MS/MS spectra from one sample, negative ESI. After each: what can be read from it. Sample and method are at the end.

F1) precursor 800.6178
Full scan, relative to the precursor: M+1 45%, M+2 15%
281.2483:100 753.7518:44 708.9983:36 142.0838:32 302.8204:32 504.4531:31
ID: Tentatively the lipid PE 40:1 (C45H88NO8P, [M-H]-). Much of the strong signal is not assigned to this ion. Eluted at 1025 s. Collision energy 30.

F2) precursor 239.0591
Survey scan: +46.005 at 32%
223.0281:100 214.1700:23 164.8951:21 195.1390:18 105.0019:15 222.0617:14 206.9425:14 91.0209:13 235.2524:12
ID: Formula candidates: C8H15O6S-, score 0.08. Eluted at 1027 s. Collision energy 30.

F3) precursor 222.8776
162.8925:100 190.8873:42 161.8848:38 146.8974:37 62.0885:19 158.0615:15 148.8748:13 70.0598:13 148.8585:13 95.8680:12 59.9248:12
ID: Likely inorganic or metal-containing ion. Estimated probability 0.80. Eluted at 1039 s. Collision energy 30.

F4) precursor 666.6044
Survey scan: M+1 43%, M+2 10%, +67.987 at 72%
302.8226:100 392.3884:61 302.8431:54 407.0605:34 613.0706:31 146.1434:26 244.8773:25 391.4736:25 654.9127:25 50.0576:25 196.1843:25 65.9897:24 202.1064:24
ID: Ion formula probably C41H80NO5-. Much of the strong signal is not assigned to this ion. Eluted at 1023 s. Collision energy 30.

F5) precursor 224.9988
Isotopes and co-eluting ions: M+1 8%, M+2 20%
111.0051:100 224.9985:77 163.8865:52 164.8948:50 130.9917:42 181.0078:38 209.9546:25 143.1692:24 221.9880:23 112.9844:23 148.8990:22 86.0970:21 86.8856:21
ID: Neutral losses: CO2 to 181.0078. Eluted at 1059 s. Collision energy 30.

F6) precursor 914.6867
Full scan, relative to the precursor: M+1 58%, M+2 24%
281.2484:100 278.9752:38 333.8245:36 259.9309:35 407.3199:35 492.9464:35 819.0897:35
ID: Ion formula probably C51H97NO10P-. This scan alone may not settle the call. Much of the strong signal is not assigned to this ion. Eluted at 1031 s. Collision energy 30.

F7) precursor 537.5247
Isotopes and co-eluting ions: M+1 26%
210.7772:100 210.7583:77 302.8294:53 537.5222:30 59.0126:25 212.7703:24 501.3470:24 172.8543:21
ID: Likely inorganic or metal-containing ion. Estimated probability 0.65. Eluted at 1073 s. Collision energy 30.

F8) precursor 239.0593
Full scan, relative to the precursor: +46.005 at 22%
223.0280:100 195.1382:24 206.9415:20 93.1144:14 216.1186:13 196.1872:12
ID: Formula candidates: C8H15O6S-, score 0.10. Eluted at 1050 s. Collision energy 30.

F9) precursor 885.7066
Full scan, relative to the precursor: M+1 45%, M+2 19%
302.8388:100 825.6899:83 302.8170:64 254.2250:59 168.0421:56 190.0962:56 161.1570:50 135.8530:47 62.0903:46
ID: Ion formula probably C50H98N2O8P-. Much of the strong signal is not assigned to this ion. Eluted at 1018 s. Collision energy 30.

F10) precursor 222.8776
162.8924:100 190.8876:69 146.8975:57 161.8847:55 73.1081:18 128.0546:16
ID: Likely inorganic or metal-containing ion. Estimated probability 0.80. The spectrum may be mixed. Eluted at 1049 s. Collision energy 30.

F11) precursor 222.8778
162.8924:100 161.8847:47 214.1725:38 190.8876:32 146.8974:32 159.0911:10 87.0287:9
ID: Likely inorganic or metal-containing ion. Estimated probability 0.80. Eluted at 1069 s. Collision energy 30.

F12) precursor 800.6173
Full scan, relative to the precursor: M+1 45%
168.0424:100[C4H11NO4P-] 253.2170:73[C16H29O2-] 281.2483:69[C18H33O2-] 78.9580:53[O3P-] 302.8285:49 635.2690:29 212.1102:27 367.3580:27[C24H47O2-] 158.8790:24 250.8093:24 251.9406:22 75.9169:21 180.7993:21
ID: Tentatively the lipid PE 40:1 (C45H88NO8P, [M-H]-). Estimated probability 0.51. Eluted at 1036 s. Collision energy 30.

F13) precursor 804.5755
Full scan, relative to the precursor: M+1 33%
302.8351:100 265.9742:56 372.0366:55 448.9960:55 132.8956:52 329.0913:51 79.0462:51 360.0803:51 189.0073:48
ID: Ion formula probably C43H83NO10P-. Much of the strong signal is not assigned to this ion. Eluted at 1014 s. Collision energy 30.

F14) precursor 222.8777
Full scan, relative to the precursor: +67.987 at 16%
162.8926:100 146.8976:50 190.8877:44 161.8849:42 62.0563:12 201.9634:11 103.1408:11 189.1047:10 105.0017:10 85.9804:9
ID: Likely inorganic or metal-containing ion. Estimated probability 0.80. Eluted at 1059 s. Collision energy 30.

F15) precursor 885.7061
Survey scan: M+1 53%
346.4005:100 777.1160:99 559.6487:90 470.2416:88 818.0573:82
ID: Ion formula probably C50H98N2O8P-. Much of the strong signal is not assigned to this ion. Eluted at 1049 s. Collision energy 30.

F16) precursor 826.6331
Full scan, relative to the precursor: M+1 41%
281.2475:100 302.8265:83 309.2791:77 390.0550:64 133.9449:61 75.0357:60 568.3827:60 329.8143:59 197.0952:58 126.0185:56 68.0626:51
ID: Ion formula probably C47H89NO8P-. Eluted at 1013 s. Collision energy 30.

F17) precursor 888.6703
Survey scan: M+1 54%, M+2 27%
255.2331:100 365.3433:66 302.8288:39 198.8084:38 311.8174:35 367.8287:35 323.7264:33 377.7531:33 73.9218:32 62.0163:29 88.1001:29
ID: Tentatively the lipid PC 40:1 (C48H94NO8P, [M+HCOO]-). Much of the strong signal is not assigned to this ion. Eluted at 1032 s. Collision energy 30.

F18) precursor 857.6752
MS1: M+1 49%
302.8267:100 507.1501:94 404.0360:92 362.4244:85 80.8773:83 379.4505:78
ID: Ion formula probably C48H94N2O8P-. Much of the strong signal is not assigned to this ion. Eluted at 1032 s. Collision energy 30.

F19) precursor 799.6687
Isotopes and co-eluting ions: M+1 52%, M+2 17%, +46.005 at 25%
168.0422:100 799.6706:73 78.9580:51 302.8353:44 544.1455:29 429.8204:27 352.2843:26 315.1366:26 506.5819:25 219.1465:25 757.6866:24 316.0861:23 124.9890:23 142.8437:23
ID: Ion formula probably C46H92N2O6P-. Another ion of the same compound would help confirm this. Eluted at 1055 s. Collision energy 30.

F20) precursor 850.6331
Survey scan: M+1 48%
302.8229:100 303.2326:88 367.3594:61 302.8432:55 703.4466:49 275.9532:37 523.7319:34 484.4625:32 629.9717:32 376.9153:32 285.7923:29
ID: Ion formula probably C49H89NO8P-. Much of the strong signal is not assigned to this ion. Eluted at 1035 s. Collision energy 30.

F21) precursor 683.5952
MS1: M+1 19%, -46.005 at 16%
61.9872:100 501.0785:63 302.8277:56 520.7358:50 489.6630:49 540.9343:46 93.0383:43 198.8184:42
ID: Likely inorganic or metal-containing ion. Estimated probability 0.65. Eluted at 1022 s. Collision energy 30.

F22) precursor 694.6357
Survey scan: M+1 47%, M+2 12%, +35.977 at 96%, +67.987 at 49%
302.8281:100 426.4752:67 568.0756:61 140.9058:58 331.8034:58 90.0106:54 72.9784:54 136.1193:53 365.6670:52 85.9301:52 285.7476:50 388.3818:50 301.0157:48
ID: Ion formula C43H84NO5-; adduct and structure open. This scan alone may not settle the call. Much of the strong signal is not assigned to this ion. Eluted at 1063 s. Collision energy 30.

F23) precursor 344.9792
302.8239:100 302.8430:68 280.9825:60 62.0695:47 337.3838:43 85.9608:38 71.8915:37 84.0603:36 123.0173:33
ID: Likely inorganic or metal-containing ion. Estimated probability 0.65. Eluted at 1015 s. Collision energy 30.

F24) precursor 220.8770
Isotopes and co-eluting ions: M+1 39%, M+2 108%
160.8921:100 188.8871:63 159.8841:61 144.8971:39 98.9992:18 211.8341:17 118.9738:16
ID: Likely inorganic or metal-containing ion. Estimated probability 0.80. Eluted at 1016 s. Collision energy 30.

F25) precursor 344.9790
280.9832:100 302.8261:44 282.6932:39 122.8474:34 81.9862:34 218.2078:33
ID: Likely inorganic or metal-containing ion. Estimated probability 0.65. Eluted at 1055 s. Collision energy 30.

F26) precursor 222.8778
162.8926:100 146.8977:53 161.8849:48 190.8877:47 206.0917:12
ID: Likely inorganic or metal-containing ion. Estimated probability 0.80. Eluted at 1018 s. Collision energy 30.

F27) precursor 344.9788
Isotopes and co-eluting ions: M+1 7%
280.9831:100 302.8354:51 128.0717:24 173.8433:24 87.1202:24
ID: Likely inorganic or metal-containing ion. Estimated probability 0.65. Eluted at 1066 s. Collision energy 30.

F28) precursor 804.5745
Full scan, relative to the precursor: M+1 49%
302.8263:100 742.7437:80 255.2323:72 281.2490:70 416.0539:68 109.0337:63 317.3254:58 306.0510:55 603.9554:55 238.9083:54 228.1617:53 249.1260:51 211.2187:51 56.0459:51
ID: Ion formula probably C43H83NO10P-. Much of the strong signal is not assigned to this ion. Eluted at 1039 s. Collision energy 30.

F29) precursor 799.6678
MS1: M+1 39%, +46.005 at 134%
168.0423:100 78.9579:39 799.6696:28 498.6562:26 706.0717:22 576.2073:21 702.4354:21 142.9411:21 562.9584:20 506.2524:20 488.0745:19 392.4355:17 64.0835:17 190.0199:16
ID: Ion formula probably C46H92N2O6P-. Another ion of the same compound would help confirm this. Eluted at 1034 s. Collision energy 30.

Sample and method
Instrument: Thermo Q Exactive HF-X Orbitrap
Sample: method: data-dependent MS2, negative mode; run type: pooled QC; material: Hep3B Cells; chromatography: Reversed phase; Thermo Accucore C30 (150 x 2.1mm,2.6um)
Title: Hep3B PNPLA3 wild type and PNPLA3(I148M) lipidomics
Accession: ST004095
